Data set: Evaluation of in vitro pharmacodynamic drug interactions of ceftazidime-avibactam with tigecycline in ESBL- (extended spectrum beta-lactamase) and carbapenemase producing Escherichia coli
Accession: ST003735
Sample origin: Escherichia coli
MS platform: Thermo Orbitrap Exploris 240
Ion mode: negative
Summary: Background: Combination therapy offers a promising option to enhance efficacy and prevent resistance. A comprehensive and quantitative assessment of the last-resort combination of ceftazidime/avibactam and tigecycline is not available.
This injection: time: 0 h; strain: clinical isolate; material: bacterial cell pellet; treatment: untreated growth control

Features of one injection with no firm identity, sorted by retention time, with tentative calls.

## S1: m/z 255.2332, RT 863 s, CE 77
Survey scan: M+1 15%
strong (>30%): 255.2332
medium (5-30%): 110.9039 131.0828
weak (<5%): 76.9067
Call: Composition C16H31O2-; not identified further.

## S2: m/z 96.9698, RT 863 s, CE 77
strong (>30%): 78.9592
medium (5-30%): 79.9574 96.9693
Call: Ion formula probably CH2ClO3-. This scan alone may not settle the call.
Peak formulas, by exact mass: 78.9592: CClO2- (loss of H2O) | 96.9693: CH2ClO3- (precursor)
Candidates for CH3ClO3 [M-H]-, with the chance of each: chloromethanetriol, OC(O)(O)Cl (0.22) | none of these (0.78)

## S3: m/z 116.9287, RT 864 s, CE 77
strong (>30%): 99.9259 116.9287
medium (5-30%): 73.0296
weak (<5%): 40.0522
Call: Likely inorganic or metal-containing ion. This scan alone may not settle the call.

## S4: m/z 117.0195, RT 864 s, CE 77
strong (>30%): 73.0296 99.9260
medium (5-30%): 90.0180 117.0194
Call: Composition C4H5O4-; not identified further. The spectrum may be mixed.

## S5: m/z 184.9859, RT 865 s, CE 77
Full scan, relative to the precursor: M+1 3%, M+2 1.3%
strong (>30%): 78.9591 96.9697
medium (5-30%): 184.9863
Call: [M-H]- of C3H7O7P; best candidate, uncertain: 3-phosphoglyceric acid, O=C(O)C(O)COP(=O)(O)O.
Peak formulas, by exact mass: 78.9591: O3P- (loss of C3H6O4) | 96.9697: H2O4P- (loss of C3H4O3) | 184.9863: C3H6O7P- (precursor)
Candidates for C3H7O7P [M-H]-, with the chance of each: 3-phosphoglyceric acid, O=C(O)C(O)COP(=O)(O)O (0.59) | 2-phosphoglyceric acid, O=C(O)C(CO)OP(=O)(O)O (0.22) | phosphono 2,3-dihydroxypropanoate, O=C(OP(=O)(O)O)C(O)CO (0.03) | none of these (0.16)

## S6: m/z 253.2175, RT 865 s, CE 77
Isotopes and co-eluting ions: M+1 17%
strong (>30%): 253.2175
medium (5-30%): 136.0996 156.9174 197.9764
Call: Composition C16H29O2-; not identified further.

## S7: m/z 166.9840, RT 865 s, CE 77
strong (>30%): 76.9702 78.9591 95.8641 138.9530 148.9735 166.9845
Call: Likely inorganic or metal-containing ion.

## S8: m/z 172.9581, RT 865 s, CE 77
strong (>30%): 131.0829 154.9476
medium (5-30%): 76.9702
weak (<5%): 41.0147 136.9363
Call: Mass differences fit H2O to 154.9476. Formula: undetermined. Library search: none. The spectrum may be mixed.

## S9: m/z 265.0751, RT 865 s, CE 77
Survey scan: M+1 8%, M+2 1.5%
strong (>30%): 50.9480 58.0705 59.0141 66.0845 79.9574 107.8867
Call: Ion formula probably C10H17O6S-. This scan alone may not settle the call. Much of the strong signal is not assigned to this ion.

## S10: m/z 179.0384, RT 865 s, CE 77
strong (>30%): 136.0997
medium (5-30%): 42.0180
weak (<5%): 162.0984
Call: Ion formula probably C6H11O4S-. Another ion of the same compound would help confirm this. Much of the strong signal is not assigned to this ion. The spectrum may be mixed.

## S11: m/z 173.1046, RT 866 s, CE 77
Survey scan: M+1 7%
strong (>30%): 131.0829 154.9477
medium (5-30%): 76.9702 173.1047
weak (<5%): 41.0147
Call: [M-H]- of C6H14N4O2, probably Arginine, NC(N)=NCCCC(N)C(=O)O.
Peak formulas, by exact mass: 131.0829: C5H11N2O2- (loss of CH2N2) | 173.1047: C6H13N4O2- (precursor)
Candidates for C6H14N4O2 [M-H]-, with the chance of each: Arginine, NC(N)=NCCCC(N)C(=O)O (0.79) | none of these (0.21)

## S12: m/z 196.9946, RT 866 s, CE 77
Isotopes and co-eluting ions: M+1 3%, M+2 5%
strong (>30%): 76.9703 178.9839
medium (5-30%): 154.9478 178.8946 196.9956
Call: Likely inorganic or metal-containing ion.

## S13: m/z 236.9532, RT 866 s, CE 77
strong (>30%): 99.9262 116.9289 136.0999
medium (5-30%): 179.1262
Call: Likely inorganic or metal-containing ion. This scan alone may not settle the call.

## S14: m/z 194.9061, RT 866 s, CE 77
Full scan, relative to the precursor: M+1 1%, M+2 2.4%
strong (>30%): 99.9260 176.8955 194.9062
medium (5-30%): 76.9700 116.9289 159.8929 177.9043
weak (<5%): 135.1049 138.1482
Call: Likely inorganic or metal-containing ion.

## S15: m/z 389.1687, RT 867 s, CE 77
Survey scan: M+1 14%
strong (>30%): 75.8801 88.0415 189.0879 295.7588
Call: [M-H]- of C15H26N4O8; a weak lead is alanyl-gamma-glutamyl-meso-diaminopimelic acid, CC(N)C(=O)NC(CCC(=O)NC(CCCC(N)C(=O)O)C(=O)O)C(=O)O or something close to it. This scan alone may not settle the call.
Peak formulas, by exact mass: 88.0415: C3H6NO2- | 189.0879: C7H13N2O4-
Candidates for C15H26N4O8 [M-H]-, with the chance of each: alanyl-gamma-glutamyl-meso-diaminopimelic acid, CC(N)C(=O)NC(CCC(=O)NC(CCCC(N)C(=O)O)C(=O)O)C(=O)O (0.64) | none of these (0.36)

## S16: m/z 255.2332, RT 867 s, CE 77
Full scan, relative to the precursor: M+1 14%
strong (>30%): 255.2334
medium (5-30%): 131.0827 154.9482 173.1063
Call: Ion formula probably C16H31O2-.

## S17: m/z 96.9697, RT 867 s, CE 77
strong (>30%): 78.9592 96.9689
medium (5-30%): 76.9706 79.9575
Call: Ion formula probably CH2ClO3-. This scan alone may not settle the call.
Peak formulas, by exact mass: 78.9592: CClO2- (loss of H2O) | 96.9689: CH2ClO3- (precursor)
Candidates for CH3ClO3 [M-H]-, with the chance of each: chloromethanetriol, OC(O)(O)Cl (0.21) | none of these (0.79)

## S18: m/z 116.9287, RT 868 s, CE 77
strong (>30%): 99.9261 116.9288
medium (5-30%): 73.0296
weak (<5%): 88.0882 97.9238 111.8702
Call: Likely inorganic or metal-containing ion. This scan alone may not settle the call.

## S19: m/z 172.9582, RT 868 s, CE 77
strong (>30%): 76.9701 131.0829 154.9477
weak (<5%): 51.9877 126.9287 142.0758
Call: Composition C2H5O5S2-; not identified further. This scan alone may not settle the call. The spectrum may be mixed.
Peak formulas, by exact mass: 76.9701: CHO2S- (loss of CH4O3S) | 154.9477: C2H3O4S2- (loss of H2O)

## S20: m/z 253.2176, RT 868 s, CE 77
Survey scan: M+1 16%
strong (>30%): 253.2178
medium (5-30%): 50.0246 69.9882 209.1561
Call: Composition C16H29O2-; not identified further. This scan alone may not settle the call.

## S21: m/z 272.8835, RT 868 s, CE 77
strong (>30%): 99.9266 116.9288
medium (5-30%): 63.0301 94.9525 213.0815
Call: Likely inorganic or metal-containing ion. This scan alone may not settle the call.

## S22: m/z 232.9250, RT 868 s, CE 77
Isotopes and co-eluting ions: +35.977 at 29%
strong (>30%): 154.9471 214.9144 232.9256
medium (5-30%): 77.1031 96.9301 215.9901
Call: Likely inorganic or metal-containing ion.

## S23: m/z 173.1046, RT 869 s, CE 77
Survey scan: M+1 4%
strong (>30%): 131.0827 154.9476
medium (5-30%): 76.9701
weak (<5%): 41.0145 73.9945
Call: [M-H]- of C6H14N4O2, probably Arginine, NC(N)=NCCCC(N)C(=O)O. Much of the strong signal is not assigned to this ion.

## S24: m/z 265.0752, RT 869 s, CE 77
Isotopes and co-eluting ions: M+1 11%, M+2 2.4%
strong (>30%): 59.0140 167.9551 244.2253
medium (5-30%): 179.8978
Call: Ion formula probably C10H17O6S-. This scan alone may not settle the call.
Peak formulas, by exact mass: 59.0140: C2H3O2-

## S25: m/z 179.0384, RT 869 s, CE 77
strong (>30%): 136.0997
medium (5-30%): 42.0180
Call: Ion formula probably C6H11O4S-. Another ion of the same compound would help confirm this. Much of the strong signal is not assigned to this ion. The spectrum may be mixed.
